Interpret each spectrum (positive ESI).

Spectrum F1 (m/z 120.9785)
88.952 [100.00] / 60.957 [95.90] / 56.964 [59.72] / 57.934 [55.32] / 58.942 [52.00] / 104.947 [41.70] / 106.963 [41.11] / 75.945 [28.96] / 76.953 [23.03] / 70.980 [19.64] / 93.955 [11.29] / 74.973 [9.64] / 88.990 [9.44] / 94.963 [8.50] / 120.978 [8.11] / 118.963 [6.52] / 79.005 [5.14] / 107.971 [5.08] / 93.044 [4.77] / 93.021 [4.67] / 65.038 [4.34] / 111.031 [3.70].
Likely inorganic or metal-containing ion. (p = 0.80). RT 1048 s.

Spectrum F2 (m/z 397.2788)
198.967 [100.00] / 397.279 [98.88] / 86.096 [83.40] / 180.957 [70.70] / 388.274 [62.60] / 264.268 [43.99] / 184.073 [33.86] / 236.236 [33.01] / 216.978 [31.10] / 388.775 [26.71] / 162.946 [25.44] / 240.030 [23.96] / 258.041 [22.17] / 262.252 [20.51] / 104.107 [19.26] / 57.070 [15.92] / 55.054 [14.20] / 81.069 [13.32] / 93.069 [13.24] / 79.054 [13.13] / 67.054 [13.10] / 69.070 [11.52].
By mass alone: 104.107 C5H14NO+, 93.069 C7H9+, 86.096 C5H12N+, 81.069 C6H9+, 79.054 C6H7+, 69.070 C5H9+, 67.054 C5H7+, 57.070 C4H9+, 55.054 C4H7+. Formula: undetermined. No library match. RT 1047 s.

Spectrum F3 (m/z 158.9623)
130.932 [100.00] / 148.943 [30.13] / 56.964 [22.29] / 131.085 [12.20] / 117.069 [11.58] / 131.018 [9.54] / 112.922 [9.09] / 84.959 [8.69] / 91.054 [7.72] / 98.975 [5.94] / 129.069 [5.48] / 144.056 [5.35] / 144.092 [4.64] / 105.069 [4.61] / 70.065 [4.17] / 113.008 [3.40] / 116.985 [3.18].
Formula: undetermined. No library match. RT 1049 s.

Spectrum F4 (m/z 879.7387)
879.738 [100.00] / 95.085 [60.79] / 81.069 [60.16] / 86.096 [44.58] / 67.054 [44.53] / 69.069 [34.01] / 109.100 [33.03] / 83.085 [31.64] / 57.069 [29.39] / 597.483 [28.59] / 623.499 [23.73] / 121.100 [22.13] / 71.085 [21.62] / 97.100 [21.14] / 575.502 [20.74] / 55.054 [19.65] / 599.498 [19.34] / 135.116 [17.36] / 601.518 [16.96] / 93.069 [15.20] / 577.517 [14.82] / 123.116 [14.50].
By mass alone: 135.116 C10H15+, 123.116 C9H15+, 121.100 C9H13+, 109.100 C8H13+, 97.100 C7H13+, 95.085 C7H11+, 93.069 C7H9+, 86.096 C5H12N+, 83.085 C6H11+, 81.069 C6H9+, 71.085 C5H11+, 69.069 C5H9+, 67.054 C5H7+, 57.069 C4H9+, 55.054 C4H7+. Formula: undetermined. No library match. RT 1049 s.

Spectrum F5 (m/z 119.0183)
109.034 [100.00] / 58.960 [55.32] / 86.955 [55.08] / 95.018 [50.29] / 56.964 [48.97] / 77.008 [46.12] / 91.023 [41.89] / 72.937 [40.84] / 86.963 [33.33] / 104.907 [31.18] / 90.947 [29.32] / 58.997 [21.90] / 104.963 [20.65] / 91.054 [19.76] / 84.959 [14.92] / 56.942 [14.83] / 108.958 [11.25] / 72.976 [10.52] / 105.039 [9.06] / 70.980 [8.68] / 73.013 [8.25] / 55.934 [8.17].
Probably not a sample metabolite as such: magnesium adduct ion, MgC2H7O4+. (p = 0.69). RT 1048 s.

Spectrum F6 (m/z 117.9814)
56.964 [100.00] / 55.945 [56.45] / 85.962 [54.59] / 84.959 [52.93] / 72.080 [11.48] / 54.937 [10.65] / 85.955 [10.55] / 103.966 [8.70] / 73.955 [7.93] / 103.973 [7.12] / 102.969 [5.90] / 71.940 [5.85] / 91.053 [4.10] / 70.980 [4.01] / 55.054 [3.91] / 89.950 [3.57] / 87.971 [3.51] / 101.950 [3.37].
Likely inorganic or metal-containing ion. (p = 0.80). RT 1049 s.

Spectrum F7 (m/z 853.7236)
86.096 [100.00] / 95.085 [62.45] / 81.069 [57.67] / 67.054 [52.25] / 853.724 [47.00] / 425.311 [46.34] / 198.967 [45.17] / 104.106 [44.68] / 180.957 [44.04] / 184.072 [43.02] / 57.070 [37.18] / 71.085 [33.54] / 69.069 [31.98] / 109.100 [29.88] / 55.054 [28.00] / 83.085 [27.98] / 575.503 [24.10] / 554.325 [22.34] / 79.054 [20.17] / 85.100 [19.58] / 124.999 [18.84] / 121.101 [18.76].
By mass alone: 121.101 C9H13+, 109.100 C8H13+, 104.106 C5H14NO+, 95.085 C7H11+, 86.096 C5H12N+, 85.100 C6H13+, 83.085 C6H11+, 81.069 C6H9+, 79.054 C6H7+, 71.085 C5H11+, 69.069 C5H9+, 67.054 C5H7+, 57.070 C4H9+, 55.054 C4H7+. Formula: undetermined. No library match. RT 1048 s.

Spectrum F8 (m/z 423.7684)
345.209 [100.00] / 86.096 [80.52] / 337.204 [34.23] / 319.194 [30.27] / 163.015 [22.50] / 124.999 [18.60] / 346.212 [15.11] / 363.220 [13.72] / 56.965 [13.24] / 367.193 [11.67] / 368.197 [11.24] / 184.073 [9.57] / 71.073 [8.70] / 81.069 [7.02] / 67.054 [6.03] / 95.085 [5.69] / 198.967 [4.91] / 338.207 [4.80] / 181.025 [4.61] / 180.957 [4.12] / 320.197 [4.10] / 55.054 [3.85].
By mass alone: 95.085 C7H11+, 86.096 C5H12N+, 81.069 C6H9+, 67.054 C5H7+. Formula: undetermined. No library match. RT 1047 s.

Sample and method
Source: Homo sapiens
MS platform: Orbitrap Fusion Lumos
Study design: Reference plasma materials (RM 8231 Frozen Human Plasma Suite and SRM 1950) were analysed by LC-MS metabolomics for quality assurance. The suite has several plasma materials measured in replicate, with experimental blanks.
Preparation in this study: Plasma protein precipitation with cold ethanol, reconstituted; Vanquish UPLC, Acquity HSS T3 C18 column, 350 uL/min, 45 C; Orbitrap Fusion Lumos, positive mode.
Material: plasma (NIST SRM 1950)
Extract: cold ethanol protein precipitation
Method: C18 HSS T3, positive mode
Data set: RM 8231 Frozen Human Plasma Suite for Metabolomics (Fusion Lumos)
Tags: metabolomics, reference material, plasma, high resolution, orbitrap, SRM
